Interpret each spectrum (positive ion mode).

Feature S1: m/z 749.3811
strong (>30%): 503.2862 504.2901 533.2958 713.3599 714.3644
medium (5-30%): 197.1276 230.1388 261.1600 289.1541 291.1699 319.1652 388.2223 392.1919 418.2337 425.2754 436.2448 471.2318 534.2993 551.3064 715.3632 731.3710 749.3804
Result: Neutral losses: H2O to 731.3710, 2 H2O to 713.3599, C12H20O10 to 425.2754. Tentative formulas, best first: C33H57N4O15+, score 0.11; C45H53N2O8+, score 0.09. Eluted at 187 s.

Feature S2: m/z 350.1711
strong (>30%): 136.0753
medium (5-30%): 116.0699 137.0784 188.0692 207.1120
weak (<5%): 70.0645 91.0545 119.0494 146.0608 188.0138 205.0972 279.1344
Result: Tentatively Ala-Tyr-Pro, CC(N)C(=O)NC(Cc1ccc(O)cc1)C(=O)N1CCCC1C(=O)O or a related isomer (C17H23N3O5, [M+H]+). Likely class: Carboxylic acids and derivatives. Eluted at 57 s.
Annotated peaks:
116.0699 C5H10NO2+
136.0753 C8H10NO+
188.0692 C11H10NO2+ (loss of C6H14N2O3)
207.1120 C11H15N2O2+ (loss of C6H9NO3)
Chance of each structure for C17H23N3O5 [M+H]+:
Ala-Tyr-Pro, CC(N)C(=O)NC(Cc1ccc(O)cc1)C(=O)N1CCCC1C(=O)O 27%
Tyr-Ala-Pro, CC(NC(=O)C(N)Cc1ccc(O)cc1)C(=O)N1CCCC1C(=O)O 14%
not listed 59%

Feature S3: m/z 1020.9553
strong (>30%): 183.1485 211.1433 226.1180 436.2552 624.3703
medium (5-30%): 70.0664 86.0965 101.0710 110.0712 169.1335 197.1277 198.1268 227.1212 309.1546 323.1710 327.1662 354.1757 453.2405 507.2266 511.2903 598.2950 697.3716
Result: Low-mass fragments fit 169.1335 C9H17N2O+, 101.0710 C4H9N2O+, 86.0965 C5H12N+. Eluted at 303 s.

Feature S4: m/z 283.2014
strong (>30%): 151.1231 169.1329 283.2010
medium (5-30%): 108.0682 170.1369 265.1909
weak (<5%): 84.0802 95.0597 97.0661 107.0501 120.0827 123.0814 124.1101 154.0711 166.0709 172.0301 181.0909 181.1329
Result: Neutral losses: H2O to 265.1909. Tentative formulas, best first: C15H27N2O3+, score 0.96. Top candidate: [M+H]+ of C15H26N2O3. Assuming C15H27N2O3+: fragments: 265.1909 C15H25N2O2+, 181.1329 C10H17N2O+, 169.1329 C9H17N2O+, 151.1231 C9H15N2+, 95.0597 C5H7N2+, 84.0802 C5H10N+. Eluted at 195 s.

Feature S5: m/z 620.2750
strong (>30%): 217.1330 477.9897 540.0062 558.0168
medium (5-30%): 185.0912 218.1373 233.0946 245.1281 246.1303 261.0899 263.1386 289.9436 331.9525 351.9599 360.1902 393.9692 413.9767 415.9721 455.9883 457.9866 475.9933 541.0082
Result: Likely formula C29H41N5O8S ([M+H]+, ion C29H42N5O8S+). Some main peaks are unassigned, so the spectrum may be mixed. Eluted at 215 s.

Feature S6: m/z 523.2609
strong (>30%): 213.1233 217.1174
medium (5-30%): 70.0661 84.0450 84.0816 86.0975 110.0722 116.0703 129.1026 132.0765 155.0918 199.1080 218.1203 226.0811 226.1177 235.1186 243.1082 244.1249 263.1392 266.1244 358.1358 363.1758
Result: Low-mass fragments fit 155.0918 C6H11N4O+, 129.1026 C6H13N2O+, 116.0703 C5H10NO2+, 84.0816 C5H10N+, 84.0450 C4H6NO+. Eluted at 151 s.

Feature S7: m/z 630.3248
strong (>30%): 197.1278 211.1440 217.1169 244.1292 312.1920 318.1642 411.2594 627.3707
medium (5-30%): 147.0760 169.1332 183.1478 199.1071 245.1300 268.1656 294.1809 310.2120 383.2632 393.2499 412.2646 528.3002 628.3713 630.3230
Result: Likely formula C30H43N7O8 ([M+H]+, ion C30H44N7O8+). Likely class: Polypeptides. Eluted at 166 s.
Annotated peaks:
147.0760 C5H11N2O3+
169.1332 C9H17N2O+
197.1278 C10H17N2O2+
199.1071 C9H15N2O3+
211.1440 C11H19N2O2+
217.1169 C9H17N2O4+
268.1656 C13H22N3O3+
294.1809 C15H24N3O3+
310.2120 C16H28N3O3+
318.1642 C13H24N3O6+
393.2499 C20H33N4O4+
411.2594 C20H35N4O5+
630.3230 precursor
Chance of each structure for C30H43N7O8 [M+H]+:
NCCCCC(NC(=O)C1CCC(=O)N1)C(=O)NC(Cc1ccccc1)C(=O)N1CCCC1C(=O)NC(CCC(N)=O)C(=O)O (in silico) 21%
not listed 79%

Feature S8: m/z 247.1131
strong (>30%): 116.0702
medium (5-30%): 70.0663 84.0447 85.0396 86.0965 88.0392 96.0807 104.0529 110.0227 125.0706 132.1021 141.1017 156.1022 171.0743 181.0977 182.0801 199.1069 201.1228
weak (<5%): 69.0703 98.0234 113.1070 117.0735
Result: Low-mass fragments fit 156.1022 C8H14NO2+, 132.1021 C6H14NO2+, 86.0965 C5H12N+, 84.0447 C4H6NO+. Often a marker: 86.0965 (leucine or isoleucine immonium); isomers are possible. Eluted at 36 s.

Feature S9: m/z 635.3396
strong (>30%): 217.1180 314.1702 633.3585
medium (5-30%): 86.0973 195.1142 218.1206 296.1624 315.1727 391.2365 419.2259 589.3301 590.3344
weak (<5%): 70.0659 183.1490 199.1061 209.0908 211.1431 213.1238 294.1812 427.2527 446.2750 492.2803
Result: Likely formula C30H46N6O9 ([M+H]+, ion C30H47N6O9+). Eluted at 194 s.
Annotated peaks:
70.0659 C4H8N+
183.1490 C10H19N2O+
209.0908 C10H13N2O3+
211.1431 C11H19N2O2+
294.1812 C15H24N3O3+
314.1702 C14H24N3O5+
391.2365 C25H31N2O2+
589.3301 C29H45N6O7+ (loss of CH2O2)

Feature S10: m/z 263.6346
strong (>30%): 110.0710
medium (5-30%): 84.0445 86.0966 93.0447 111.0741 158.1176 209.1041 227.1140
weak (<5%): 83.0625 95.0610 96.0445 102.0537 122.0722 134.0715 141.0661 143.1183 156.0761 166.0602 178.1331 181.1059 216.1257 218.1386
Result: Not annotated. Eluted at 47 s.

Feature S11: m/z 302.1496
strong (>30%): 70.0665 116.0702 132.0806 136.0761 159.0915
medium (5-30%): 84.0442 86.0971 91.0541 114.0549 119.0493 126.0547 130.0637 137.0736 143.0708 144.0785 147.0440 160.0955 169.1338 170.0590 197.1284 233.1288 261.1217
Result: Tentatively trp-pro, NC(Cc1c[nH]c2ccccc12)C(=O)N1CCCC1C(=O)O or a related isomer (C16H19N3O3, [M+H]+). Likely class: Carboxylic acids and derivatives. Eluted at 171 s.
Annotated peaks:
84.0442 C4H6NO+
86.0971 C5H12N+
91.0541 C7H7+
114.0549 C5H8NO2+ (loss of C11H12N2O)
116.0702 C5H10NO2+ (loss of C11H10N2O)
119.0493 C8H7O+ (loss of C8H13N3O2)
126.0547 C6H8NO2+ (loss of C10H12N2O)
132.0806 C9H10N+ (loss of C7H10N2O3)
136.0761 C8H10NO+ (loss of C8H10N2O2)
143.0708 C7H11O3+ (loss of C9H9N3)
147.0440 C9H7O2+ (loss of C7H13N3O)
159.0915 C10H11N2+ (loss of C6H9NO3)
170.0590 C11H8NO+ (loss of C5H12N2O2)
197.1284 C10H17N2O2+ (loss of C6H3NO)
233.1288 C13H17N2O2+ (loss of C3H3NO)
261.1217 C14H17N2O3+ (loss of C2H3N)
Chance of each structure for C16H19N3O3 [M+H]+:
trp-pro, NC(Cc1c[nH]c2ccccc12)C(=O)N1CCCC1C(=O)O 59%
NC(Cc1cc2ccccc2[nH]1)C(=O)N1CCCC1C(=O)O 5%
not listed 36%

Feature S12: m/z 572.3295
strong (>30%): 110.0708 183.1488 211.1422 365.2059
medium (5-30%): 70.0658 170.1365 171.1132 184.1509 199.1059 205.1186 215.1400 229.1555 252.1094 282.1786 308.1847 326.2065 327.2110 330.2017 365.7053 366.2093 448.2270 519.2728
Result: Ion formula probably C26H46N5O9+. This ion alone may not settle the call. Eluted at 204 s.
Annotated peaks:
70.0658 C4H8N+
110.0708 C5H8N3+
171.1132 C8H15N2O2+
183.1488 C10H19N2O+
199.1059 C7H13N5O2+•
205.1186 C8H17N2O4+
211.1422 C9H17N5O+•
215.1400 C13H17N3+•
229.1555 C11H21N2O3+
252.1094 C10H14N5O3+
326.2065 C16H28N3O4+
327.2110 C13H31N2O7+
330.2017 C15H28N3O5+
365.2059 C19H29N2O5+
448.2270 C19H34N3O9+ (loss of C7H12N2)

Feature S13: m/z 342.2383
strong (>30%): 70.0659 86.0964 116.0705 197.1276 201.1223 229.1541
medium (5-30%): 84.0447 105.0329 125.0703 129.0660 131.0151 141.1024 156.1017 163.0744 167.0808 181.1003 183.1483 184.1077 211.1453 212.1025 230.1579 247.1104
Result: [M+H]+ of C17H31N3O4; probably diprotin A, CCC(C)C(N)C(=O)N1CCCC1C(=O)NC(C(=O)O)C(C)CC or a near isomer. Eluted at 189 s.
Annotated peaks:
70.0659 C4H8N+
84.0447 C4H6NO+
86.0964 C5H12N+
105.0329 C7H5O+
116.0705 C5H10NO2+
125.0703 C6H9N2O+
129.0660 C5H9N2O2+
141.1024 C7H13N2O+
156.1017 C8H14NO2+ (loss of C9H18N2O2)
163.0744 C10H11O2+ (loss of C7H21N3O2)
167.0808 C8H11N2O2+ (loss of C9H21NO2)
181.1003 C14H13+ (loss of C3H19N3O4)
183.1483 C10H19N2O+ (loss of C7H13NO3)
184.1077 C8H14N3O2+ (loss of C9H18O2)
197.1276 C10H17N2O2+ (loss of C7H15NO2)
201.1223 C9H17N2O3+ (loss of C8H15NO)
212.1025 C9H14N3O3+ (loss of C8H18O)
229.1541 C11H21N2O3+ (loss of C6H11NO)

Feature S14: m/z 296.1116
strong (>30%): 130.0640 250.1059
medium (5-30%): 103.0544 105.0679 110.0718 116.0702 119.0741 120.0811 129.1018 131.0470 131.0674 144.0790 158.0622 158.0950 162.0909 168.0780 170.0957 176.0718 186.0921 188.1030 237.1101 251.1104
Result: Likely formula C14H17NO6 ([M+H]+, ion C14H18NO6+). Likely class: Carboxylic acids and derivatives. Eluted at 84 s.
Annotated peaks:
103.0544 C8H7+ (loss of C6H11NO6)
116.0702 C5H10NO2+ (loss of C9H8O4)
120.0811 C8H10N+ (loss of C6H8O6)
130.0640 C9H8N+ (loss of C5H10O6)
162.0909 C10H12NO+ (loss of C4H6O5)
170.0957 C12H12N+ (loss of C2H6O6)
186.0921 C12H12NO+ (loss of C2H6O5)
250.1059 C13H16NO4+ (loss of CH2O2)
Chance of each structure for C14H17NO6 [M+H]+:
2-[[(1R)-1-carboxy-2-phenylethyl]amino]pentanedioic acid, O=C(O)CCC(NC(Cc1ccccc1)C(=O)O)C(=O)O 11%
not listed 89%

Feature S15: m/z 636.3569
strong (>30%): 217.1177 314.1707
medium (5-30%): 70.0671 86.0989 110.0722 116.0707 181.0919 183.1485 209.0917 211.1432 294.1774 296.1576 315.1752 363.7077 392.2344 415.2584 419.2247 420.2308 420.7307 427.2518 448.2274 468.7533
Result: Low-mass fragments fit 116.0707 C5H10NO2+. Eluted at 204 s.

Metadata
Organism: Homo sapiens
Acquired on: maXis
Study design: Preterm infants born to mothers with or without a history of asthma were followed in the NICU. Stool (FS) and breast milk feed (BMS) samples were profiled by untargeted LC-MS/MS to compare metabolomes between maternal asthma and control groups over the first weeks of life.
Clinical group: preterm infant
Method: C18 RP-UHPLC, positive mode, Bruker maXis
Material: milk feed
Study: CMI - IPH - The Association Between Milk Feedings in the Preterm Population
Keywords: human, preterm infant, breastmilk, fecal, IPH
